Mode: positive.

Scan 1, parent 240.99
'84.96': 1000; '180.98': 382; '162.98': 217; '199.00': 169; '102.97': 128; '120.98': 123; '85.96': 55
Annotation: Likely inorganic or metal-containing ion. Confidence 0.80. It comes off at 38 s.

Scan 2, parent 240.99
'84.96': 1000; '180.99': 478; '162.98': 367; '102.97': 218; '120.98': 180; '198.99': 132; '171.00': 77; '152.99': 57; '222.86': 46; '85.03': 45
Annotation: Likely inorganic or metal-containing ion. Confidence 0.80. It comes off at 85 s.

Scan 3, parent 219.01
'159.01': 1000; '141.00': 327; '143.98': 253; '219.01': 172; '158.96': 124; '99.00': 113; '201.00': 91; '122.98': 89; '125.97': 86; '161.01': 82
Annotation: Likely inorganic or metal-containing ion. This scan alone may not settle the call. Confidence 0.60. It comes off at 54 s.

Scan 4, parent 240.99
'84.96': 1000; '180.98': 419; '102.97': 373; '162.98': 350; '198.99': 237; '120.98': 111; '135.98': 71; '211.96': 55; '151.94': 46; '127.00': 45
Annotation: Likely inorganic or metal-containing ion. Confidence 0.80. It comes off at 51 s.

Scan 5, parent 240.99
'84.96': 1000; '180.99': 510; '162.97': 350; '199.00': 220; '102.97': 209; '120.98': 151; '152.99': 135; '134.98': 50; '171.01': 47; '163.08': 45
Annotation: Likely inorganic or metal-containing ion. Confidence 0.80. It comes off at 82 s.

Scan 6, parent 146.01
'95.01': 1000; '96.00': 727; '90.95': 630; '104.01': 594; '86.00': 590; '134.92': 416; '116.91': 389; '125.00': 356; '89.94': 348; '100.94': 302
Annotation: Likely inorganic or metal-containing ion. This scan alone may not settle the call. Confidence 0.74. It comes off at 75 s.

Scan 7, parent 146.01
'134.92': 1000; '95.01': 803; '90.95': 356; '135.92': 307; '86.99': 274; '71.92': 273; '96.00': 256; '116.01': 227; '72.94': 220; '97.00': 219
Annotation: Likely inorganic or metal-containing ion. This scan alone may not settle the call. Confidence 0.75. It comes off at 91 s.

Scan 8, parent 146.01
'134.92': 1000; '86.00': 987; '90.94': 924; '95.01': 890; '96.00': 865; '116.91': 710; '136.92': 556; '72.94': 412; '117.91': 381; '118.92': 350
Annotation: Likely inorganic or metal-containing ion. This scan alone may not settle the call. Confidence 0.75. It comes off at 89 s.

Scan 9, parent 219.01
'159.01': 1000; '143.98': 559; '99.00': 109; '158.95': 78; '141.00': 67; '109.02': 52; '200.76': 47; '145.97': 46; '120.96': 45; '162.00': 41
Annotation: Likely inorganic or metal-containing ion. This scan alone may not settle the call. Confidence 0.75. It comes off at 39 s.

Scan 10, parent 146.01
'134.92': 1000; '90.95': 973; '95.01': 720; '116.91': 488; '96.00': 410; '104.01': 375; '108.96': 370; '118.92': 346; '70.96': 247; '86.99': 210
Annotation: Likely inorganic or metal-containing ion. This scan alone may not settle the call. Confidence 0.74. It comes off at 104 s.

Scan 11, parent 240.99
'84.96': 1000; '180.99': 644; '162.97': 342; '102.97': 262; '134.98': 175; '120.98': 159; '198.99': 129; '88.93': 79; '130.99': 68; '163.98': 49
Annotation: Likely inorganic or metal-containing ion. Confidence 0.80. It comes off at 37 s.

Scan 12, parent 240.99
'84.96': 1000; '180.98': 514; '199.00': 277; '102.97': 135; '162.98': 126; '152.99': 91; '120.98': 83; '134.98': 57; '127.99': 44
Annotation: Likely inorganic or metal-containing ion. Confidence 0.80. It comes off at 114 s.

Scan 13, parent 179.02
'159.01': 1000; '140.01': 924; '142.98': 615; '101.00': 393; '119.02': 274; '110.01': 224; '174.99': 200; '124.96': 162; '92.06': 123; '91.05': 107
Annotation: Best ion formula, uncertain: C4H12NaO2S2+. This scan alone may not settle the call. It comes off at 98 s.

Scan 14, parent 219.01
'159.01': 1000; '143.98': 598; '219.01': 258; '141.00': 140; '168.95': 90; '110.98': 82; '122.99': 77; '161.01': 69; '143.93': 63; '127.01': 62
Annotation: Likely inorganic or metal-containing ion. This scan alone may not settle the call. Confidence 0.62. It comes off at 87 s.

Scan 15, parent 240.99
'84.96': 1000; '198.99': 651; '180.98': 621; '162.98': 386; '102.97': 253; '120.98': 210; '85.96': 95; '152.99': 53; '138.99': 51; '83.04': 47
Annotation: Likely inorganic or metal-containing ion. Confidence 0.80. It comes off at 68 s.

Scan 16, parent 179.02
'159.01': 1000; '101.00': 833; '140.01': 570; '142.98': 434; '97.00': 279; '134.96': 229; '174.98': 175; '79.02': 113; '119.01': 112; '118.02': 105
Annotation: Best ion formula, uncertain: C4H12NaO2S2+. This scan alone may not settle the call. It comes off at 82 s.

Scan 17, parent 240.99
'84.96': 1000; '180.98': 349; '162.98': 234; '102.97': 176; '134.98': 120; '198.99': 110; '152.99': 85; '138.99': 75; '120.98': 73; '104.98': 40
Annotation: Likely inorganic or metal-containing ion. Confidence 0.80. It comes off at 67 s.

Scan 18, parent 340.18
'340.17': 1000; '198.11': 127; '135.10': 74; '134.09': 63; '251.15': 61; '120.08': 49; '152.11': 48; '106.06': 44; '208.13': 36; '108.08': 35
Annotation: Best ion formula, uncertain: C17H26NO6+. Confidence 0.68. It comes off at 86 s.
Ranked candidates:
- 0.30 CC1C(=O)OC2CC[N+]3(C)CC=C(COC(=O)C(C)(O)C1(C)O)C23 as [M]+
- 0.04 CC(C)C1C(=O)OC2CCN3CC=C(COC(=O)C(C)(O)C1O)C23 as [M+H]+
- 0.66 other

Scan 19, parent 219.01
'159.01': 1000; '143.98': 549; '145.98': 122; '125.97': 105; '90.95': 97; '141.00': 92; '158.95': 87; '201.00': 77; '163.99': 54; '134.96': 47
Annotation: Likely inorganic or metal-containing ion. This scan alone may not settle the call. Confidence 0.71. It comes off at 73 s.

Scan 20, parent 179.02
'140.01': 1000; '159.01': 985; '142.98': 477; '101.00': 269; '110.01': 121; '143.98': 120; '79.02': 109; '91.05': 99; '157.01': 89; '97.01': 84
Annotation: Ion formula C4H12NaO2S2+; adduct and structure open. Another ion of the same compound would help confirm this. It comes off at 113 s.

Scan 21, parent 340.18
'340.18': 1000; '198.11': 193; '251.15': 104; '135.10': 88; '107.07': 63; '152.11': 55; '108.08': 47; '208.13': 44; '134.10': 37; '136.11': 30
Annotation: Best ion formula, uncertain: C17H26NO6+. Confidence 0.78. It comes off at 84 s.
Ranked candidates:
- 0.30 CC1C(=O)OC2CC[N+]3(C)CC=C(COC(=O)C(C)(O)C1(C)O)C23 as [M]+
- 0.06 Methylmonocrotaline, CC1(C)C(=O)OC2CCN3CC=C(COC(=O)C(C)(O)C1(C)O)C23 as [M+H]+
- 0.03 CC1C(=O)OC2CCN3CC=C(COC(=O)C(C)(O)C1(C)O)C23C as [M+H]+ (in silico)
- 0.61 other

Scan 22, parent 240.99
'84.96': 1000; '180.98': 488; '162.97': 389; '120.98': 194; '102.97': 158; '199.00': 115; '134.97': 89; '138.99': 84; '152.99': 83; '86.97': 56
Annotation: Likely inorganic or metal-containing ion. Confidence 0.80. It comes off at 102 s.

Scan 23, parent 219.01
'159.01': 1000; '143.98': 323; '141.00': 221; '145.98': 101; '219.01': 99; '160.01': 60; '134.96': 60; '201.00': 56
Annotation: Likely inorganic or metal-containing ion. This scan alone may not settle the call. Confidence 0.73. It comes off at 70 s.

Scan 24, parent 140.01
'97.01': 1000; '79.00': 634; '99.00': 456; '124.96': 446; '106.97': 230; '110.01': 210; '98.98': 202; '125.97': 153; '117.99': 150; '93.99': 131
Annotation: Best ion formula, uncertain: C2H7NO4P+. This scan alone may not settle the call. It comes off at 46 s.

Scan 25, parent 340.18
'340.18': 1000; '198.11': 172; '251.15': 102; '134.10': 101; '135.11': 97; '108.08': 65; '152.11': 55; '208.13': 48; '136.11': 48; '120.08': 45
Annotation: Best ion formula, uncertain: C17H26NO6+. Confidence 0.63. It comes off at 86 s.
Ranked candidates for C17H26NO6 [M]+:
- 0.30 CC1C(=O)OC2CC[N+]3(C)CC=C(COC(=O)C(C)(O)C1(C)O)C23
- 0.70 other

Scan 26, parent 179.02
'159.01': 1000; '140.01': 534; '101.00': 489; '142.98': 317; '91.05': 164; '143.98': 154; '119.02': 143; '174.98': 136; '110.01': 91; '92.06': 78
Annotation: Best ion formula, uncertain: C4H12NaO2S2+. This scan alone may not settle the call. It comes off at 97 s.

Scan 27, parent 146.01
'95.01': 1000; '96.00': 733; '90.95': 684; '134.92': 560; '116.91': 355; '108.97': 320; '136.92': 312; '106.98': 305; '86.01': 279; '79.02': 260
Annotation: Likely inorganic or metal-containing ion. This scan alone may not settle the call. Confidence 0.68. It comes off at 58 s.

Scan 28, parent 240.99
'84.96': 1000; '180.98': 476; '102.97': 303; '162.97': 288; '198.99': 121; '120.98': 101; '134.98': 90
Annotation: Likely inorganic or metal-containing ion. Confidence 0.80. It comes off at 99 s.

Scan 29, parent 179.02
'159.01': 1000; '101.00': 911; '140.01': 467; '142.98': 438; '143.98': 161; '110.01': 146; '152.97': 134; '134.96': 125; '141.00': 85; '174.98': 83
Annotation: Likely inorganic or metal-containing ion. This scan alone may not settle the call. Confidence 0.70. It comes off at 50 s.

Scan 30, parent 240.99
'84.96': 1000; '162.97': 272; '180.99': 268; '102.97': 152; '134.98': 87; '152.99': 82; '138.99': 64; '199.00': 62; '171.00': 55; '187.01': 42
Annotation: Likely inorganic or metal-containing ion. Confidence 0.80. It comes off at 54 s.

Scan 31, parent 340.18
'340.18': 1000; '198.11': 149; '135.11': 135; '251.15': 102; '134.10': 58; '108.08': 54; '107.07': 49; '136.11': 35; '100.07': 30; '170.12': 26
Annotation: Best ion formula, uncertain: C17H26NO6+. Confidence 0.57. It comes off at 72 s.
Ranked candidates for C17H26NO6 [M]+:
- 0.30 CC1C(=O)OC2CC[N+]3(C)CC=C(COC(=O)C(C)(O)C1(C)O)C23
- 0.70 other

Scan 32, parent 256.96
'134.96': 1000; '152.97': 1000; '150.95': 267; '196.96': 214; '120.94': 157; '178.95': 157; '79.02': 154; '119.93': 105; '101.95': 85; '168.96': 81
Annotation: Likely inorganic or metal-containing ion. Confidence 0.80. It comes off at 111 s.

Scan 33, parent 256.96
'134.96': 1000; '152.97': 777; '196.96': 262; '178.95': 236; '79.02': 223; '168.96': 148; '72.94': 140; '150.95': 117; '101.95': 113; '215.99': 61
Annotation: Likely inorganic or metal-containing ion. Confidence 0.80. It comes off at 113 s.

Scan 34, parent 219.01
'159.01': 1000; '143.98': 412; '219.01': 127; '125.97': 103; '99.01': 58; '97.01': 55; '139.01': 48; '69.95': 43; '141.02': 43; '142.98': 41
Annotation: Likely inorganic or metal-containing ion. This scan alone may not settle the call. Confidence 0.72. It comes off at 40 s.

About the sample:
Instrument: Maxis II HD Bruker q-TOF
Run type: standard
Project: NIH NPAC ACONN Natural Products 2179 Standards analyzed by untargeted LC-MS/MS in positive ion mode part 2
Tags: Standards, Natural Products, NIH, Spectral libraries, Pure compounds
